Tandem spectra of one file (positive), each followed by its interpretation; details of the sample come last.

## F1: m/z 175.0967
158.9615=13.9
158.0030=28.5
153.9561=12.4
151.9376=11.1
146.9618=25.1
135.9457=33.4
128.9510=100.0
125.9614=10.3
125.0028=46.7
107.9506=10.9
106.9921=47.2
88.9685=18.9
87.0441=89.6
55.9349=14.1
Tentative composition C8H15O4+. The call may need more than this one scan. Much of the strong signal is not assigned to this ion. RT 0.1 min.

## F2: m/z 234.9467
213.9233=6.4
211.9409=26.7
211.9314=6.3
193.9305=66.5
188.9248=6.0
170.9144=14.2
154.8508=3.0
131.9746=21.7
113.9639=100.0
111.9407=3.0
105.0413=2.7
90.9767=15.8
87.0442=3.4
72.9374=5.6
Likely inorganic or metal-containing ion. RT 0.1 min.

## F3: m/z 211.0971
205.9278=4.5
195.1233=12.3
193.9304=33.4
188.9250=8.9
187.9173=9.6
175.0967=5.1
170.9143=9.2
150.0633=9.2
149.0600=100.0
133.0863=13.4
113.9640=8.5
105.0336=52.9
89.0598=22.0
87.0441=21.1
[M+H]+ of C11H14O4; a weak lead is 2-(2-Hydroxyethoxy)ethyl benzoate, O=C(OCCOCCO)c1ccccc1 or something close to it. Likely class: Benzene and substituted derivatives. RT 0.2 min.
Peak formulas, by exact mass: 87.0441 = C4H7O2+; 89.0598 = C4H9O2+; 105.0336 = C7H5O+; 149.0600 = C9H9O2+ (loss of C2H6O2)
Candidates for C11H14O4 [M+H]+, with the chance of each: 2-(2-Hydroxyethoxy)ethyl benzoate, O=C(OCCOCCO)c1ccccc1 0.43; other 0.57

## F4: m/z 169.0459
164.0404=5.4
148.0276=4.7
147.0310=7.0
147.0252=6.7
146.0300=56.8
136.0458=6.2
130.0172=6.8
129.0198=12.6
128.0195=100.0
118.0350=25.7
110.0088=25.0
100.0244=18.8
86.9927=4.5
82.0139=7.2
Probably not a sample metabolite as such: magnesium adduct ion, MgC5H9N2O3+. A better scan would help confirm this. RT 0.2 min.

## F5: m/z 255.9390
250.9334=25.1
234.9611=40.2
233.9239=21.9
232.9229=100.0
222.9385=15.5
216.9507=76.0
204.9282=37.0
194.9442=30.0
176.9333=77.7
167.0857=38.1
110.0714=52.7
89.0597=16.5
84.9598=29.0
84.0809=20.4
Likely inorganic or metal-containing ion. RT 0.2 min.

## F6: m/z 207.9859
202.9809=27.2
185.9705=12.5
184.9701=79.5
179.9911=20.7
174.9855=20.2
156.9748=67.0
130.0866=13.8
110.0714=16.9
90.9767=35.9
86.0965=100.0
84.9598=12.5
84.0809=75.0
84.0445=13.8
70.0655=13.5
Probably not a sample metabolite as such: calcium adduct ion, CaC6H6N3OS+. RT 0.2 min.

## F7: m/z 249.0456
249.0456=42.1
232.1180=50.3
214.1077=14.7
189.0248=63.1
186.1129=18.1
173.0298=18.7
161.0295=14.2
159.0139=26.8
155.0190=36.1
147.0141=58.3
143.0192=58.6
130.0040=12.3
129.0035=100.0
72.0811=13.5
Mass differences fit C2H4O2 to 189.0248. No formula scored well. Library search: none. RT 0.2 min.

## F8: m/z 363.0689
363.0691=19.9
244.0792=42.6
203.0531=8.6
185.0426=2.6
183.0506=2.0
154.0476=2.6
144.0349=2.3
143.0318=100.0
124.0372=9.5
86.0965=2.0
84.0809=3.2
Composition C12H20KO10+; not identified further. This ion alone may not settle the call. RT 0.3 min.

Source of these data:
Species: Homo sapiens
MS platform: Q Exactive
Study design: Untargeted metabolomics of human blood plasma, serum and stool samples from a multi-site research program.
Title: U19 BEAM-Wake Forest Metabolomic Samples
Keywords: Serum, Plasma, Fecal
